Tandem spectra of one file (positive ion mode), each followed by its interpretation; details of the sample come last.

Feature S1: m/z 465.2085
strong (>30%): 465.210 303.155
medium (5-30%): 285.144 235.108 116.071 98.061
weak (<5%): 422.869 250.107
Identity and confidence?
[M+H]+ of C19H32N2O11; a weak lead is COC1=C(NC(CCC(N)=O)COC2OC(CO)C(O)C(O)C2O)CC(O)(CO)CC1=O or something close to it. Eluted at 1.9 min.
Ranked candidates for C19H32N2O11 [M+H]+: 0.38 COC1=C(NC(CCC(N)=O)COC2OC(CO)C(O)C(O)C2O)CC(O)(CO)CC1=O; 0.18 COC1=C(NC(CCC(N)=O)COC2C(CO)OC(O)C(O)C2O)CC(O)(CO)CC1=O; 0.03 COC1=C(NC(CO)CCC(N)=O)CC(CO)(OC2C(CO)OC(O)C(O)C2O)CC1=O; 0.41 not listed
Peak assignments: 465.210 precursor; 303.155 C13H23N2O6+ loss of C6H10O5; 285.144 C13H21N2O5+ loss of C6H12O6; 250.107 C13H16NO4+; 235.108 C12H15N2O3+; 116.071 C5H10NO2+; 98.061 C5H8NO+

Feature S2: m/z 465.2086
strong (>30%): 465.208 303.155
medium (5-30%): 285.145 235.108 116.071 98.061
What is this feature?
[M+H]+ of C19H32N2O11; a weak lead is COC1=C(NC(CCC(N)=O)COC2OC(CO)C(O)C(O)C2O)CC(O)(CO)CC1=O or something close to it. Eluted at 1.9 min.
Ranked candidates for C19H32N2O11 [M+H]+: 0.38 COC1=C(NC(CCC(N)=O)COC2OC(CO)C(O)C(O)C2O)CC(O)(CO)CC1=O; 0.18 COC1=C(NC(CCC(N)=O)COC2C(CO)OC(O)C(O)C2O)CC(O)(CO)CC1=O; 0.03 COC1=C(NC(CO)CCC(N)=O)CC(CO)(OC2C(CO)OC(O)C(O)C2O)CC1=O; 0.41 not listed
Peak assignments: 465.208 precursor; 303.155 C13H23N2O6+ loss of C6H10O5; 285.145 C13H21N2O5+ loss of C6H12O6; 235.108 C12H15N2O3+; 116.071 C5H10NO2+; 98.061 C5H8NO+

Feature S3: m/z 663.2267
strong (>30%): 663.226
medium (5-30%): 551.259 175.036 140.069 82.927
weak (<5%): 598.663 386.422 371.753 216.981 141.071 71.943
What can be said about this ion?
Tentative composition C27H42NaO17+. What was isolated is the M+2 isotope of that ion. Eluted at 4.5 min.

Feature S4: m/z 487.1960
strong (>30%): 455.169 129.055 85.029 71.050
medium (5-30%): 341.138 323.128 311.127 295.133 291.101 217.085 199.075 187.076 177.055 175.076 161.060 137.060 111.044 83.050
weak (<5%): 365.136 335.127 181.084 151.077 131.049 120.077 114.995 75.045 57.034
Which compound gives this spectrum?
Tentative composition C26H31O9+. This ion alone may not settle the call. Eluted at 4.6 min.
Peak assignments: 455.169 C25H27O8+ loss of CH4O; 341.138 C20H21O5+ loss of C6H10O4; 335.127 C21H19O4+ loss of C5H12O5; 323.128 C20H19O4+ loss of C6H12O5; 311.127 C19H19O4+ loss of C7H12O5; 295.133 C19H19O3+ loss of C7H12O6; 291.101 C19H15O3+ loss of C7H16O6; 217.085 C13H13O3+; 199.075 C13H11O2+; 187.076 C12H11O2+; 177.055 C10H9O3+; 175.076 C11H11O2+; 161.060 C10H9O2+; 137.060 C8H9O2+; 131.049 C9H7O+; 129.055 C6H9O3+; 111.044 C6H7O2+; 85.029 C4H5O2+; 83.050 C5H7O+; 75.045 C3H7O2+; 71.050 C4H7O+; 57.034 C3H5O+

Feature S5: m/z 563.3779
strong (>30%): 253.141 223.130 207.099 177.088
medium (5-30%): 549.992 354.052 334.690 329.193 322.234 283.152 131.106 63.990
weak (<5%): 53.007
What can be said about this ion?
Ranked ion formulas (unconfirmed): C27H56NaO10+, score 0.33. Eluted at 5.4 min.

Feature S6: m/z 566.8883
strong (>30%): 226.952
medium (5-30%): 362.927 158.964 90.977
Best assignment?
Likely inorganic or metal-containing ion. Eluted at 1.8 min.

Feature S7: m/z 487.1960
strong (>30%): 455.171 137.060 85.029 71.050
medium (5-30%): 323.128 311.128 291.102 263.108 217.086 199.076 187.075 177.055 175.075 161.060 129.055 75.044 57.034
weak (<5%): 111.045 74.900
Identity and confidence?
Tentative composition C26H31O9+. This ion alone may not settle the call. Eluted at 4.5 min.
Peak assignments: 455.171 C25H27O8+ loss of CH4O; 323.128 C20H19O4+ loss of C6H12O5; 311.128 C19H19O4+ loss of C7H12O5; 291.102 C19H15O3+ loss of C7H16O6; 263.108 C18H15O2+; 217.086 C13H13O3+; 199.076 C13H11O2+; 187.075 C12H11O2+; 177.055 C10H9O3+; 175.075 C11H11O2+; 161.060 C10H9O2+; 137.060 C8H9O2+; 129.055 C6H9O3+; 111.045 C6H7O2+; 85.029 C4H5O2+; 75.044 C3H7O2+; 71.050 C4H7O+; 57.034 C3H5O+

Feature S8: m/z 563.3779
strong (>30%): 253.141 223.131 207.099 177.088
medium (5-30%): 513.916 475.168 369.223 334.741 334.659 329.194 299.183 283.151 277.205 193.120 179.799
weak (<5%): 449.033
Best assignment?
Ranked ion formulas (unconfirmed): C27H56NaO10+, score 0.11. Eluted at 5.4 min.

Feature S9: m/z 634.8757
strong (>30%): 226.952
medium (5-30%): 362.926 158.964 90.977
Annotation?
Likely inorganic or metal-containing ion. Eluted at 1.8 min.

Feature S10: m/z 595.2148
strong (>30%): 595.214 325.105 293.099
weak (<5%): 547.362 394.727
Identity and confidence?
Tentative composition C30H36NaO11+. Eluted at 4.2 min.
Peak assignments: 595.214 precursor; 325.105 C17H18NaO5+; 293.099 C13H18NaO6+

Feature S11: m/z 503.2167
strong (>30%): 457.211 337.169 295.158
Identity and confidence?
Ranked ion formulas (unconfirmed): C21H35N4O8S+, score 0.23. Losses from the precursor: CH2O2 to 457.211. Eluted at 5.1 min.

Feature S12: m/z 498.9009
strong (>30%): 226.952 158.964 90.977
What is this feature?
Probably not a sample metabolite as such: salt cluster ion, C7H3O10F6Na6+. Eluted at 1.8 min.

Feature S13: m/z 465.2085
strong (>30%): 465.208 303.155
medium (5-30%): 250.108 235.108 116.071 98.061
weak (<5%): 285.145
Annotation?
[M+H]+ of C19H32N2O11; a weak lead is COC1=C(NC(CCC(N)=O)COC2OC(CO)C(O)C(O)C2O)CC(O)(CO)CC1=O or something close to it. Eluted at 1.9 min.
Ranked candidates for C19H32N2O11 [M+H]+: 0.26 COC1=C(NC(CCC(N)=O)COC2OC(CO)C(O)C(O)C2O)CC(O)(CO)CC1=O; 0.13 COC1=C(NC(CCC(N)=O)COC2C(CO)OC(O)C(O)C2O)CC(O)(CO)CC1=O; 0.61 not listed
Peak assignments: 465.208 precursor; 303.155 C13H23N2O6+ loss of C6H10O5; 285.145 C13H21N2O5+ loss of C6H12O6; 250.108 C13H16NO4+; 235.108 C12H15N2O3+; 116.071 C5H10NO2+; 98.061 C5H8NO+

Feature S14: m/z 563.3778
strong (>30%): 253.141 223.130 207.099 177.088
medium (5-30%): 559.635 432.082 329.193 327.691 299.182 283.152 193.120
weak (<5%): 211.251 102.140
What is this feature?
Ranked ion formulas (unconfirmed): C27H56NaO10+, score 0.29. Eluted at 5.3 min.

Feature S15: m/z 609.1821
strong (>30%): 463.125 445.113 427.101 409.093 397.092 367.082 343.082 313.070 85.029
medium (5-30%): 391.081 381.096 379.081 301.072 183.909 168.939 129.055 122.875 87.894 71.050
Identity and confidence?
[M+H]+ of C28H32O15; a weak lead is COc1cc(-c2cc(=O)c3c(O)c(C4OC(CO)C(O)C(O)C4OC4OC(C)C(O)C(O)C4O)c(O)cc3o2)ccc1O or something close to it. Class: Flavonoids. Eluted at 4.3 min.
Ranked candidates for C28H32O15 [M+H]+: 0.08 COc1cc(-c2cc(=O)c3c(O)c(C4OC(CO)C(O)C(O)C4OC4OC(C)C(O)C(O)C4O)c(O)cc3o2)ccc1O; 0.05 COc1ccc(-c2cc(=O)c3c(O)c(C4OC(CO)C(O)C(O)C4OC4OC(C)C(O)C(O)C4O)c(O)cc3o2)cc1O (in silico); 0.03 COc1cc2oc(-c3ccc(O)c(O)c3)cc(=O)c2c(O)c1C1OC(CO)C(O)C(O)C1OC1OC(C)C(O)C(O)C1O; 0.84 not listed
Peak assignments: 463.125 C22H23O11+ loss of C6H10O4; 445.113 C22H21O10+ loss of C6H12O5; 427.101 C22H19O9+ loss of C6H14O6; 397.092 C21H17O8+; 381.096 C21H17O7+; 367.082 C20H15O7+; 343.082 C18H15O7+; 313.070 C17H13O6+; 301.072 C16H13O6+; 129.055 C6H9O3+; 85.029 C4H5O2+; 71.050 C4H7O+

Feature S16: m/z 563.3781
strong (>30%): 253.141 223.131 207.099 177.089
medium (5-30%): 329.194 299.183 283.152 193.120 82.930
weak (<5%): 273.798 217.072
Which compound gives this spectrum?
Ranked ion formulas (unconfirmed): C27H56NaO10+, score 0.23. Eluted at 5.4 min.

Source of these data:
Sample origin: Phlox paniculata
Mass spectrometer: Orbitrap Fusion
Run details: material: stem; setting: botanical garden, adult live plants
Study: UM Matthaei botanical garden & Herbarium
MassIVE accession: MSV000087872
